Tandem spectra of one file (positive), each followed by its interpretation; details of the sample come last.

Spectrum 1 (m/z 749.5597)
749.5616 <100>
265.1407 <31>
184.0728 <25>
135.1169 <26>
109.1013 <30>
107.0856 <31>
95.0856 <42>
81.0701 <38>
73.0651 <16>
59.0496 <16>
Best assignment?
Small ions: 135.1169 C10H15+, 109.1013 C8H13+, 107.0856 C8H11+, 95.0856 C7H11+, 81.0701 C6H9+, 73.0651 C4H9O+, 59.0496 C3H7O+. Tentative formulas, best first: C43H78N2O6P+ (score 0.16, explains 100%). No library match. RT = 7.1 min

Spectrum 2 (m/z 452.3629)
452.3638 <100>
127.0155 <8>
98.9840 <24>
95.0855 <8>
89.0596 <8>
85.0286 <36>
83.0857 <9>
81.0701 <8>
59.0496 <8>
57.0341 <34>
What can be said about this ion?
Small ions: 95.0855 C7H11+, 89.0596 C4H9O2+, 85.0286 C4H5O2+, 83.0857 C6H11+, 81.0701 C6H9+, 59.0496 C3H7O+, 57.0341 C3H5O+. Formula: undetermined. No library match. RT = 7.1 min

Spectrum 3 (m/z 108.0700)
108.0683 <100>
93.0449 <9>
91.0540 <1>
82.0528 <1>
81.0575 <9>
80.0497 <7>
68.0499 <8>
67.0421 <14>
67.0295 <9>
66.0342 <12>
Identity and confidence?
Small ions: 93.0449 C5H5N2+, 80.0497 C5H6N+, 68.0499 C4H6N+, 67.0295 C3H3N2+, 66.0342 C4H4N+. Formula: undetermined. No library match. RT = 7.1 min

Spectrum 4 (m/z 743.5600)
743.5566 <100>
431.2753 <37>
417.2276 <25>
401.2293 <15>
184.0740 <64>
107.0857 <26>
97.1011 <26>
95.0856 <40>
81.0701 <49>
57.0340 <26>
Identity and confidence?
Small ions: 107.0857 C8H11+, 97.1011 C7H13+, 95.0856 C7H11+, 81.0701 C6H9+, 57.0340 C3H5O+. Formula: undetermined. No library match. RT = 7.1 min

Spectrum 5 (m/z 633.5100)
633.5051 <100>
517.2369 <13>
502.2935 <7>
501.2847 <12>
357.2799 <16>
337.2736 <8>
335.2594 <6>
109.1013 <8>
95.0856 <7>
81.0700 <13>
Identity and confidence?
Small ions: 109.1013 C8H13+, 95.0856 C7H11+, 81.0700 C6H9+. Formula: undetermined. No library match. RT = 7.1 min

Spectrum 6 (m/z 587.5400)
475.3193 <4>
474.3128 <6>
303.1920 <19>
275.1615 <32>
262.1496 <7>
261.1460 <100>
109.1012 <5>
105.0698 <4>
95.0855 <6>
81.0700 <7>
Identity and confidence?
Small ions: 95.0855 C7H11+, 81.0700 C6H9+. Formula: undetermined. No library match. RT = 7.1 min

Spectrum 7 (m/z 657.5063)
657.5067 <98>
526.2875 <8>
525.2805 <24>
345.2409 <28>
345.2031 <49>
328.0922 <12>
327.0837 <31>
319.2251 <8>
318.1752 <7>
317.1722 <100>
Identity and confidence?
Ion formula probably C39H70NaO6+. RT = 7.1 min.
Peak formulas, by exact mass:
- 317.1722 = C17H26NaO4+
- 345.2031 = C19H30NaO4+
- 657.5067 = C39H70NaO6+ (precursor)

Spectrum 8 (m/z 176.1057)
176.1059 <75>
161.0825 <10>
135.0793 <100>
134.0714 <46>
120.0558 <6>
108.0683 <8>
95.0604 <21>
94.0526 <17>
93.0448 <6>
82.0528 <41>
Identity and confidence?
Formula: undetermined. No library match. RT = 7.1 min

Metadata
Organism or sample type: Homo sapiens
MS platform: Q Exactive
Sample: extract: ethanol-water (9:1); clinical group: healthy; method: C18 positive ESI, Q Exactive; material: feces
Project: Amerindians UrbanizationGradient
Keywords: feces, urine, skin, urban
MassIVE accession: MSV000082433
